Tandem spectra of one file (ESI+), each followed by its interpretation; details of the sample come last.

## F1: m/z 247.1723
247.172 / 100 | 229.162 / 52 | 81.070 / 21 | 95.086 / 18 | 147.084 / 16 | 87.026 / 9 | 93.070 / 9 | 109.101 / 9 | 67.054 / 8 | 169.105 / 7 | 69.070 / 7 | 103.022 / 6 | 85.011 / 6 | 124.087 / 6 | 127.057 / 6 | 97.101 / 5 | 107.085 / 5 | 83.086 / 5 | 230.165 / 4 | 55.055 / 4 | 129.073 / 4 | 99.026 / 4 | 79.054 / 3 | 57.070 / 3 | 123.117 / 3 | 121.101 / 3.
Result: Neutral losses: H2O to 229.162. Tentative formulas, best first: C13H27O2S+ (score 0.91, explains 92%). The first would be C13H26O2S as [M+H]+. If C13H27O2S+: fragments: 229.162 C13H25OS+, 169.105 C10H17S+, 147.084 C7H15OS+, 129.073 C7H13S+, 127.057 C7H11S+, 123.117 C9H15+, 121.101 C9H13+, 109.101 C8H13+, 107.085 C8H11+, 103.022 C4H7OS+, 99.026 C5H7S+, 97.101 C7H13+, 95.086 C7H11+, 93.070 C7H9+, 87.026 C4H7S+, 85.011 C4H5S+, 83.086 C6H11+, 81.070 C6H9+, 79.054 C6H7+, 69.070 C5H9+, 67.054 C5H7+, 57.070 C4H9+, 55.055 C4H7+. Elutes at 4.6 min.

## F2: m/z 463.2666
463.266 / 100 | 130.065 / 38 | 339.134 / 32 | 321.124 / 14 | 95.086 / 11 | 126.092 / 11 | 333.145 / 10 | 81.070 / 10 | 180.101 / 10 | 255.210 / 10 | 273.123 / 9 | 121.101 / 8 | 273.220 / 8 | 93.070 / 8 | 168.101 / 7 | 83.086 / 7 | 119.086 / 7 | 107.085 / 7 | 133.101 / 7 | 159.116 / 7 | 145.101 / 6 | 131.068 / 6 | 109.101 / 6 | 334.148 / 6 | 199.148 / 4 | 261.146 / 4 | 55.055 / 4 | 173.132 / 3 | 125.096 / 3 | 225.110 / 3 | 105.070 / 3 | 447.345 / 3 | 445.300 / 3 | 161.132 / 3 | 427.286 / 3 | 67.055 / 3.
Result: Fragments with one fitting formula: 173.132 C13H17+, 161.132 C12H17+, 159.116 C12H15+, 145.101 C11H13+, 133.101 C10H13+, 130.065 C9H8N+, 126.092 C7H12NO+, 125.096 C8H13O+, 121.101 C9H13+, 119.086 C9H11+, 109.101 C8H13+, 107.085 C8H11+, 105.070 C8H9+, 95.086 C7H11+, 93.070 C7H9+, 83.086 C6H11+, 81.070 C6H9+, 67.055 C5H7+, 55.055 C4H7+. Commonly read as 130.065 (indole methylene), though other structures fit. Elutes at 4.6 min.

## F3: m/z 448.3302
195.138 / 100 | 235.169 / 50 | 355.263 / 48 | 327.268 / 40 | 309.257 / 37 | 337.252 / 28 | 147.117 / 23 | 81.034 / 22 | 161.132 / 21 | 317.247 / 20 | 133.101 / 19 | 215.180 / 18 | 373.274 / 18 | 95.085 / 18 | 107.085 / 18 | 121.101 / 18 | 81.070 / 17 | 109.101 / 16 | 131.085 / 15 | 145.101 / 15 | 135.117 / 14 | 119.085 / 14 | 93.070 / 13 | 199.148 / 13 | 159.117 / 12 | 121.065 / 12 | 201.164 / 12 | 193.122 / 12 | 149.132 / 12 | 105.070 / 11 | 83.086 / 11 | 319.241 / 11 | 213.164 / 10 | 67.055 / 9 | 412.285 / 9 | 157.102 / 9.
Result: Fragments with one fitting formula: 161.132 C12H17+, 159.117 C12H15+, 157.102 C12H13+, 149.132 C11H17+, 147.117 C11H15+, 145.101 C11H13+, 135.117 C10H15+, 133.101 C10H13+, 131.085 C10H11+, 121.101 C9H13+, 119.085 C9H11+, 109.101 C8H13+, 107.085 C8H11+, 105.070 C8H9+, 95.085 C7H11+, 93.070 C7H9+, 83.086 C6H11+, 81.070 C6H9+, 67.055 C5H7+. Elutes at 4.6 min.

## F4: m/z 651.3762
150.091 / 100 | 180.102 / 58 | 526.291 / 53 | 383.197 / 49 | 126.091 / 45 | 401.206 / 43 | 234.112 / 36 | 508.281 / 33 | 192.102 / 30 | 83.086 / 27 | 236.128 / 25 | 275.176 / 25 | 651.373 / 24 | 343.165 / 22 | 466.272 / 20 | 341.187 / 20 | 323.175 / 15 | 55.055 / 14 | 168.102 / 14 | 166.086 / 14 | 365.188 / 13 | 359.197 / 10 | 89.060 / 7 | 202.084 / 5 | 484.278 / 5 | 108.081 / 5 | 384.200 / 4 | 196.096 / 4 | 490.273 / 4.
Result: Fragments with one fitting formula: 89.060 C4H9O2+, 83.086 C6H11+, 55.055 C4H7+. Elutes at 4.6 min.

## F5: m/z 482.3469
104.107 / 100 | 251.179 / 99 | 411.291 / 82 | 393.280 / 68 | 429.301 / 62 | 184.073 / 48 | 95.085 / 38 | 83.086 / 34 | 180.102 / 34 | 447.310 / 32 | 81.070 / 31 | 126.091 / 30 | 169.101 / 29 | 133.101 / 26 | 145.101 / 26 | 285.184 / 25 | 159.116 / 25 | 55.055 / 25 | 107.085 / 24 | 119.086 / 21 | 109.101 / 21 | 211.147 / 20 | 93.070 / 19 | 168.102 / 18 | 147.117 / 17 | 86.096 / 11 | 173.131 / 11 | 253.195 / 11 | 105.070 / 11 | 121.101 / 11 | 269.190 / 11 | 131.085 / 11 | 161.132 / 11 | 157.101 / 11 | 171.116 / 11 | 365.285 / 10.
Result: Neutral losses: H2O + NH3 to 447.310. Tentative formulas, best first: C27H48NO6+ (score 0.85, explains 96%). If C27H48NO6+: peaks explained: 447.310 C27H43O5+, 429.301 C27H41O4+, 411.291 C27H39O3+, 393.280 C27H37O2+, 365.285 C26H37O+, 253.195 C19H25+, 251.179 C19H23+, 211.147 C16H19+, 180.102 C10H14NO2+, 171.116 C13H15+, 169.101 C13H13+, 168.102 C9H14NO2+, 161.132 C12H17+, 159.116 C12H15+, 157.101 C12H13+, 147.117 C11H15+, 145.101 C11H13+, 133.101 C10H13+, 131.085 C10H11+, 126.091 C7H12NO+, 121.101 C9H13+, 119.086 C9H11+, 109.101 C8H13+, 107.085 C8H11+, 105.070 C8H9+, 104.107 C5H14NO+, 95.085 C7H11+, 93.070 C7H9+, 86.096 C5H12N+, 83.086 C6H11+, 81.070 C6H9+, 55.055 C4H7+. Elutes at 4.6 min.

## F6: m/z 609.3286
180.102 / 100 C10H14NO2+ | 305.149 / 41 C16H21N2O4+ | 287.138 / 33 C16H19N2O3+ | 89.060 / 13 | 133.086 / 8 | 245.128 / 7 C14H17N2O2+ | 301.154 / 6 C17H21N2O3+ | 136.112 / 5 C9H14N+ | 181.106 / 5 | 73.029 / 5 C3H5O2+ | 484.243 / 5 C26H34N3O6+ (C7H11NO lost) | 305.185 / 5 C17H25N2O3+ | 466.233 / 4 C26H32N3O5+ (C7H13NO2 lost) | 126.091 / 4 C7H12NO+.
Result: C33H45N4O7+; most likely C33H44N4O7 as [M+H]+. No structure assigned. Elutes at 4.6 min.
Structure candidates for C33H44N4O7 [M+H]+, most likely first: 0.13 CCC1=C(C)C(Cc2[nH]c(Cc3[nH]c(CC4NC(=O)C(C)=C4CCO)c(C)c3CCC(=O)O)c(CCC(=O)O)c2C)NC1=O | 0.87 other

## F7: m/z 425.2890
425.291 / 100 precursor | 81.070 / 69 C6H9+ | 301.154 / 61 | 137.060 / 51 C8H9O2+ | 95.085 / 51 C7H11+ | 371.259 / 41 C24H35O3+ (3 H2O lost) | 85.065 / 38 C5H9O+ | 101.060 / 35 C5H9O2+ | 353.249 / 32 C24H33O2+ (H8O4 lost) | 93.070 / 32 C7H9+ | 107.085 / 31 C8H11+ | 109.065 / 31 C7H9O+ | 133.101 / 30 C10H13+ | 121.101 / 28 C9H13+ | 389.270 / 28 C24H37O4+ (2 H2O lost) | 119.086 / 28 C9H11+ | 109.101 / 26 C8H13+ | 131.086 / 24 C10H11+ | 99.080 / 24 C6H11O+ | 159.117 / 22 C12H15+ | 105.070 / 22 C8H9+ | 79.054 / 20 C6H7+ | 145.101 / 20 C11H13+ | 83.086 / 18 C6H11+ | 185.133 / 18 C14H17+ | 67.055 / 18 C5H7+ | 407.279 / 17 C24H39O5+ (H2O lost) | 161.132 / 17 C12H17+ | 135.117 / 17 C10H15+ | 147.117 / 17 C11H15+ | 354.252 / 16 | 91.054 / 15 C7H7+ | 335.238 / 15 C24H31O+ (H10O5 lost) | 171.117 / 15 C13H15+ | 149.096 / 15 C10H13O+ | 127.075 / 14 C7H11O2+.
Result: C24H41O6+; most likely C24H40O6 as [M+H]+. No structure assigned. Elutes at 4.6 min.

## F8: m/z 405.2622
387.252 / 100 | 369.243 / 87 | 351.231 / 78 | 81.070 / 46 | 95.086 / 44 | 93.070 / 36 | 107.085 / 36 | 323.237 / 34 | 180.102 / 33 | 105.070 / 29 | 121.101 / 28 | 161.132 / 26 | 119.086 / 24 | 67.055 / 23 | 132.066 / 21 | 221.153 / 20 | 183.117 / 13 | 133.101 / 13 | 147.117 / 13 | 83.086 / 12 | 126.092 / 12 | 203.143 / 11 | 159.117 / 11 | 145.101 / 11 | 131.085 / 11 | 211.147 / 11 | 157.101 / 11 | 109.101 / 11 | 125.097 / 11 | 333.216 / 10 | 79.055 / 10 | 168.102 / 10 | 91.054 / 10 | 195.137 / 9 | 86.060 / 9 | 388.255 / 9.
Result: Neutral losses: H2O to 387.252, 2 H2O to 369.243, 3 H2O to 351.231. Fragments with one fitting formula: 161.132 C12H17+, 159.117 C12H15+, 157.101 C12H13+, 147.117 C11H15+, 145.101 C11H13+, 133.101 C10H13+, 132.066 C5H10NO3+, 131.085 C10H11+, 126.092 C7H12NO+, 125.097 C8H13O+, 121.101 C9H13+, 119.086 C9H11+, 109.101 C8H13+, 107.085 C8H11+, 105.070 C8H9+, 95.086 C7H11+, 93.070 C7H9+, 91.054 C7H7+, 86.060 C4H8NO+, 83.086 C6H11+, 81.070 C6H9+, 79.055 C6H7+, 67.055 C5H7+. Tentative formulas, best first: C18H38N4O4P+ (score 0.08, explains 100%). Elutes at 4.7 min.

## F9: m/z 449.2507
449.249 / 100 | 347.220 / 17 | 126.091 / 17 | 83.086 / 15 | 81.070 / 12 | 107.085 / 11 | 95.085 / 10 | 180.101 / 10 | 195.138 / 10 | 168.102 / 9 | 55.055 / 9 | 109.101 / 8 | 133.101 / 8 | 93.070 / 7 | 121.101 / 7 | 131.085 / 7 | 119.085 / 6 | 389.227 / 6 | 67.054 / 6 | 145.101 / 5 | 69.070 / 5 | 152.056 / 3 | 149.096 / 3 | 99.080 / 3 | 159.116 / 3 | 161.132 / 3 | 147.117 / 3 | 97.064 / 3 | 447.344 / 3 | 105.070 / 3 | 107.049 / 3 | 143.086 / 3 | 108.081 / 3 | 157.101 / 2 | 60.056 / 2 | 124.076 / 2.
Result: Fragments with one fitting formula: 159.116 C12H15+, 157.101 C12H13+, 147.117 C11H15+, 145.101 C11H13+, 143.086 C11H11+, 133.101 C10H13+, 131.085 C10H11+, 124.076 C7H10NO+, 121.101 C9H13+, 119.085 C9H11+, 109.101 C8H13+, 108.081 C7H10N+, 107.085 C8H11+, 105.070 C8H9+, 95.085 C7H11+, 93.070 C7H9+, 83.086 C6H11+, 81.070 C6H9+, 69.070 C5H9+, 67.054 C5H7+, 55.055 C4H7+. Elutes at 4.7 min.

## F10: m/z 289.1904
289.190 / 100 precursor | 257.164 / 95 C16H21N2O+ (CH4O lost) | 258.171 / 47 C16H22N2O+• | 228.125 / 36 C14H16N2O+• | 90.977 / 29 | 133.102 / 10 C10H13+ (C7H12N2O2 lost) | 243.149 / 5 C15H19N2O+ (C2H6O lost) | 107.085 / 5 C8H11+ (C9H14N2O2 lost) | 95.085 / 5 C7H11+ (C10H14N2O2 lost) | 119.086 / 4 C9H11+ (C8H14N2O2 lost) | 259.144 / 4 C15H19N2O2+ (C2H6 lost) | 229.130 / 4 | 271.171 / 4 | 220.935 / 4.
Result: Ion formula probably C17H25N2O2+. Elutes at 4.7 min.

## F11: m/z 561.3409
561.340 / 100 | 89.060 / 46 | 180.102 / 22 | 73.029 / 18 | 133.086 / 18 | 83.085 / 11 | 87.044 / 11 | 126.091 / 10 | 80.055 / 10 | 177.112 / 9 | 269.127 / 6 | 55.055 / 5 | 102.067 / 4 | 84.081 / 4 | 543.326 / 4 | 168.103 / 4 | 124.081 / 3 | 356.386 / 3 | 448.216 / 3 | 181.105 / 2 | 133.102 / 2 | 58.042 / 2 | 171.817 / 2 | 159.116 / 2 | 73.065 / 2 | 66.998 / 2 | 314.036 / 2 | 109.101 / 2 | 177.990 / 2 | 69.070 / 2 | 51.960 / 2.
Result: Fragments with one fitting formula: 168.103 C9H14NO2+, 133.102 C10H13+, 133.086 C6H13O3+, 89.060 C4H9O2+, 87.044 C4H7O2+, 84.081 C5H10N+, 83.085 C6H11+, 73.029 C3H5O2+, 55.055 C4H7+. Commonly read as 133.086 (polyethylene glycol unit), 89.060 (polyethylene glycol unit), though other structures fit. Elutes at 4.7 min.

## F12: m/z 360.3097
360.311 / 100 precursor | 342.300 / 88 C20H40NO3+ (H2O lost) | 191.070 / 33 | 62.060 / 28 C2H8NO+ | 236.128 / 17 | 274.143 / 16 | 95.086 / 16 C7H11+ | 109.101 / 15 C8H13+ | 343.193 / 15 | 81.070 / 13 C6H9+ | 83.086 / 11 C6H11+ | 163.076 / 11 | 69.070 / 11 C5H9+ | 133.101 / 11 C10H13+ | 126.091 / 11 C7H12NO+ | 216.159 / 11 C11H22NO3+ (C9H20O lost) | 107.086 / 10 C8H11+ | 201.046 / 10 | 119.086 / 6 C9H11+ | 67.055 / 6 C5H7+ | 121.101 / 6 C9H13+ | 223.096 / 6 | 209.080 / 5 | 74.060 / 5 C3H8NO+ | 55.055 / 5 C4H7+ | 93.070 / 5 C7H9+ | 123.117 / 4 C9H15+ | 324.289 / 4 C20H38NO2+ (2 H2O lost) | 85.065 / 4 C5H9O+ | 168.103 / 4 C9H14NO2+ (C11H28O2 lost) | 289.181 / 4 | 171.117 / 4 C13H15+ (C7H27NO4 lost).
Result: Ion formula probably C20H42NO4+. Elutes at 4.7 min.
Structure candidates for C20H41NO4 [M+H]+, most likely first: 0.33 9,10-dihydroxy-N-(2-hydroxyethyl)octadecanamide, CCCCCCCCC(O)C(O)CCCCCCCC(=O)NCCO | 0.67 other

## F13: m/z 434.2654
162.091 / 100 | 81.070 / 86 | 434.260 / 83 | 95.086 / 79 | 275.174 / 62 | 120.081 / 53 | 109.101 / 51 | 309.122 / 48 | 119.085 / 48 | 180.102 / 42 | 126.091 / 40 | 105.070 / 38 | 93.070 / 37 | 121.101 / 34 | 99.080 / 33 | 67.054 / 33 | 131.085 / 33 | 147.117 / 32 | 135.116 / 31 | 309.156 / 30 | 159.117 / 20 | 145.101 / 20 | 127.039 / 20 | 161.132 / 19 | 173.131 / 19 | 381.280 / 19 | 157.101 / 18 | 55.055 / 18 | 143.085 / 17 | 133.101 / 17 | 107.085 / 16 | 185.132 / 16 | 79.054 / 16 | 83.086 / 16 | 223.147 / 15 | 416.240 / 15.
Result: Fragments with one fitting formula: 161.132 C12H17+, 159.117 C12H15+, 157.101 C12H13+, 147.117 C11H15+, 145.101 C11H13+, 143.085 C11H11+, 135.116 C10H15+, 133.101 C10H13+, 131.085 C10H11+, 121.101 C9H13+, 120.081 C8H10N+, 119.085 C9H11+, 109.101 C8H13+, 107.085 C8H11+, 105.070 C8H9+, 95.086 C7H11+, 93.070 C7H9+, 83.086 C6H11+, 81.070 C6H9+, 79.054 C6H7+, 67.054 C5H7+, 55.055 C4H7+. Commonly read as 120.081 (phenylalanine immonium), though other structures fit. Elutes at 4.7 min.

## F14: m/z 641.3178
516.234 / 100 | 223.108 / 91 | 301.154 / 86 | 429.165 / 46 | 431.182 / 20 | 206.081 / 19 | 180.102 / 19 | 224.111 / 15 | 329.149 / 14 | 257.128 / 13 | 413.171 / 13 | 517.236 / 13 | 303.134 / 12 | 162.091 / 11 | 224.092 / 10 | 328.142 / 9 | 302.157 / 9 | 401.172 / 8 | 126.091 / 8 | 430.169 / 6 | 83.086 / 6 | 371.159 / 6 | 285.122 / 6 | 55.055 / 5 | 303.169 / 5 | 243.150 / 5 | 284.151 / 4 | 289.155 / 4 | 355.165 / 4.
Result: Fragments with one fitting formula: 83.086 C6H11+, 55.055 C4H7+. Elutes at 4.7 min.

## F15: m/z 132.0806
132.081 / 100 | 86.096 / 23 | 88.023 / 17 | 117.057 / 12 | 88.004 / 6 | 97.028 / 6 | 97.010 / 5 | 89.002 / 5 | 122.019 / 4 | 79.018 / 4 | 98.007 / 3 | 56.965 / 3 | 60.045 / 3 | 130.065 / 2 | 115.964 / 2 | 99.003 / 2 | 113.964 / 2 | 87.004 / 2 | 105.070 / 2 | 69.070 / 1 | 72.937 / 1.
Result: Ion formula probably C9H10N+. Elutes at 4.7 min.

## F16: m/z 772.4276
357.181 / 100 C20H25N2O4+ | 180.102 / 74 C10H14NO2+ | 303.170 / 32 C17H23N2O3+ | 772.430 / 31 precursor | 343.165 / 25 C19H23N2O4+ | 647.342 / 18 C36H47N4O7+ (C7H11NO lost) | 197.107 / 18 C13H13N2+ | 83.086 / 18 C6H11+ | 126.091 / 16 C7H12NO+ | 358.184 / 9 | 355.165 / 9 C20H23N2O4+ | 55.055 / 8 C4H7+ | 345.180 / 7 C19H25N2O4+ | 522.260 / 6 C29H36N3O6+ | 168.102 / 6 C9H14NO2+ | 755.635 / 5 | 301.152 / 5 | 590.248 / 5 C32H36N3O8+ (C11H22N2 lost) | 70.066 / 5 C4H8N+ | 136.112 / 5 C9H14N+ | 72.081 / 5 C4H10N+ | 520.400 / 5 | 152.843 / 5 | 134.096 / 5 C9H12N+ | 721.188 / 5 | 181.105 / 4.
Result: Ion formula probably C43H58N5O8+. Elutes at 4.7 min.

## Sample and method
Sample origin: Homo sapiens
Instrument: Q Exactive
Material: stool
Method: C18 RP UHPLC positive, Q Exactive
Treatment: stored dry (no buffer)
Dataset: Neurogerm Core buffer-stored samples.
Keywords: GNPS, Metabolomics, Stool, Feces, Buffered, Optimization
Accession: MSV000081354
